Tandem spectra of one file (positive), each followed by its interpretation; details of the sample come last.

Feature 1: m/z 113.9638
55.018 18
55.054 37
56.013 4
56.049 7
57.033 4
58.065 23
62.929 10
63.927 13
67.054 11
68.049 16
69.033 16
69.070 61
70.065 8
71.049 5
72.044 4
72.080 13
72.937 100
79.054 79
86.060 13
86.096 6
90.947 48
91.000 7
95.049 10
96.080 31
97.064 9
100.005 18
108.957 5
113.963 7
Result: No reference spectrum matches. Formula: undetermined. Retention 11.0 min.

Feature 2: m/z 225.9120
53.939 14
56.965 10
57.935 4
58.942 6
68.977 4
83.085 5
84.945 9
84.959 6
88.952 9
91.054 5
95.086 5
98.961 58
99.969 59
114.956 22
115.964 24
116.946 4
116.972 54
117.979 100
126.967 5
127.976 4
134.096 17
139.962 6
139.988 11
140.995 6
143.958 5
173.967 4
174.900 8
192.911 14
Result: Reads as inorganic or metal-containing ion. Estimated probability 0.80. Retention 11.0 min.

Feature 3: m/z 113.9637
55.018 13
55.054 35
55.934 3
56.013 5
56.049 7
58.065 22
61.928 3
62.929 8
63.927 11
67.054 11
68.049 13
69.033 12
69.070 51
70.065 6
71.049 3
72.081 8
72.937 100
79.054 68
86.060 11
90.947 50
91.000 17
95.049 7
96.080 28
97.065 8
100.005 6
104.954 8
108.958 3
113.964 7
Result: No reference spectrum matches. Formula: undetermined. Retention 11.0 min.

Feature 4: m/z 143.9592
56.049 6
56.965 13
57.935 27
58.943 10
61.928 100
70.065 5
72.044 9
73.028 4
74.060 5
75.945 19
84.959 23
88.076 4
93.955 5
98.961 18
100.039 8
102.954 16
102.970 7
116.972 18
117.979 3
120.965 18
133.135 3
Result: Reads as inorganic or metal-containing ion. Estimated probability 0.80. Retention 11.0 min.

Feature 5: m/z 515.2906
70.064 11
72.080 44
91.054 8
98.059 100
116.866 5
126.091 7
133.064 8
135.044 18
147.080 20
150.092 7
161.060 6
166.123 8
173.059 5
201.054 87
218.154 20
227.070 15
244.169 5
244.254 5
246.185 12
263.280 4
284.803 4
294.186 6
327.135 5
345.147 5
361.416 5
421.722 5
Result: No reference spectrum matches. Formula candidates: C32H39N2O4+, score 0.45. Low-mass fragments fit 166.123 C10H16NO+, 126.091 C7H12NO+, 91.054 C7H7+, 72.080 C4H10N+, 70.064 C4H8N+. Retention 11.1 min.

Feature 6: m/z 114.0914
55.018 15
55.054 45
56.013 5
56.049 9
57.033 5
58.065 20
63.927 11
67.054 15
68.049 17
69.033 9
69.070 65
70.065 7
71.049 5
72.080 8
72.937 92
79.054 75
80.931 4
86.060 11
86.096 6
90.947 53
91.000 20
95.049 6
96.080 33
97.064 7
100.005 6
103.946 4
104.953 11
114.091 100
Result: C6H12NO+; most likely C6H11NO as [M+H]+. No structure assigned. Estimated probability 0.79. Retention 11.1 min.
Possible structures (probability): Caprolactam, OC1=NCCCCC1 as [M+H]+, p=12%; Aminocaproic acid, NCCCCCC(=O)O as [M+H-H2O]+, p=4%; Leucine, CC(C)CC(N)C(=O)O as [M+H-H2O]+, p=4%; 3-iminohexan-2-one, CCCC(=N)C(C)=O as [M+H]+, p=3%; something else, p=77%

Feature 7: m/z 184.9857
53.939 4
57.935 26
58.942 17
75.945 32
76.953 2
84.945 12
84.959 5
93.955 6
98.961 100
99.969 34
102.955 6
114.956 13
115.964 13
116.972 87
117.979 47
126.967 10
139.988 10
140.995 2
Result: Reads as inorganic or metal-containing ion. Estimated probability 0.80. Retention 11.0 min.

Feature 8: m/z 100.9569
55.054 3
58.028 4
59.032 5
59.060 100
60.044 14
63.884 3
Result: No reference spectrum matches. Formula: undetermined. Retention 10.9 min.

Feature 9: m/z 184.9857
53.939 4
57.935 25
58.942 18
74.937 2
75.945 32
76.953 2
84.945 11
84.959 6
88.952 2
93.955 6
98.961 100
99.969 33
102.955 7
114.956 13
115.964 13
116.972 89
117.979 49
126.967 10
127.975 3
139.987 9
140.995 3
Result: Reads as inorganic or metal-containing ion. Estimated probability 0.80. Retention 11.1 min.

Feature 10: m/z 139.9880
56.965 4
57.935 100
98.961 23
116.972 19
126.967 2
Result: Reads as inorganic or metal-containing ion. Estimated probability 0.80. Retention 11.2 min.

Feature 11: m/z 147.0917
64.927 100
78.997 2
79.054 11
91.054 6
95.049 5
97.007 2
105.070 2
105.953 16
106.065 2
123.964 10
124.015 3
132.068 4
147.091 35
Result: The ion is C9H11N2+. This scan alone may not settle the call. Some main peaks are unassigned, so the spectrum may be mixed. Retention 11.0 min.

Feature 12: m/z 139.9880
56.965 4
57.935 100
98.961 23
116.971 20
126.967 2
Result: Reads as inorganic or metal-containing ion. Estimated probability 0.80. Retention 11.1 min.

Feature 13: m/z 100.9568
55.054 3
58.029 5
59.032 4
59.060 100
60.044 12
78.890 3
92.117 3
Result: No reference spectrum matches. Formula: undetermined. Retention 11.1 min.

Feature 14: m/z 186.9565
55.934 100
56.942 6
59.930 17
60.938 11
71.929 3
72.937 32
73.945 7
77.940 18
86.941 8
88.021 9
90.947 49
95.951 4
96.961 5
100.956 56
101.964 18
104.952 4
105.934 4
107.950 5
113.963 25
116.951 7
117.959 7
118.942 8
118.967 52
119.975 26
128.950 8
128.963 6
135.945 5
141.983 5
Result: Reads as inorganic or metal-containing ion. Estimated probability 0.80. Retention 11.0 min.

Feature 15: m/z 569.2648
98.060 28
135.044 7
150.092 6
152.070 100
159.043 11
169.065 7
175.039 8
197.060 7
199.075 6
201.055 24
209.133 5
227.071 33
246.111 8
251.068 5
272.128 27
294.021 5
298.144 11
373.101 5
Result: Tentative composition C34H37N2O6+. This scan alone may not settle the call. Estimated probability 0.71. Retention 10.9 min.

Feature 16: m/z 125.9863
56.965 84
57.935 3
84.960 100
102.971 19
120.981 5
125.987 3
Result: Reads as calcium adduct ion (CaC3H4NO2+). Estimated probability 0.65. Retention 11.0 min.

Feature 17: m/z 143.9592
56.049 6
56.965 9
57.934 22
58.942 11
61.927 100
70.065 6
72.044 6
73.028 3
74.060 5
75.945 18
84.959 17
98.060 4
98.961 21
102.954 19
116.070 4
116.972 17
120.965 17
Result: Reads as inorganic or metal-containing ion. Estimated probability 0.80. Retention 11.0 min.

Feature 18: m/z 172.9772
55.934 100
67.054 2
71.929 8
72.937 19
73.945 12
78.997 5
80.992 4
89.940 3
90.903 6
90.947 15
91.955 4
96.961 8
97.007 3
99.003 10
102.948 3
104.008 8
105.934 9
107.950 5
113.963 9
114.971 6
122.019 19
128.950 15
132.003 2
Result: Reads as inorganic or metal-containing ion. Estimated probability 0.80. Retention 11.1 min.

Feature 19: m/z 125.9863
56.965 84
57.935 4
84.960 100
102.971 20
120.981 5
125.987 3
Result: Reads as calcium adduct ion (CaC3H4NO2+). Estimated probability 0.65. Retention 11.0 min.

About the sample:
Species: Piper arboreum
Sample: method: Orbitrap ID-X, LC-MS/MS
Dataset: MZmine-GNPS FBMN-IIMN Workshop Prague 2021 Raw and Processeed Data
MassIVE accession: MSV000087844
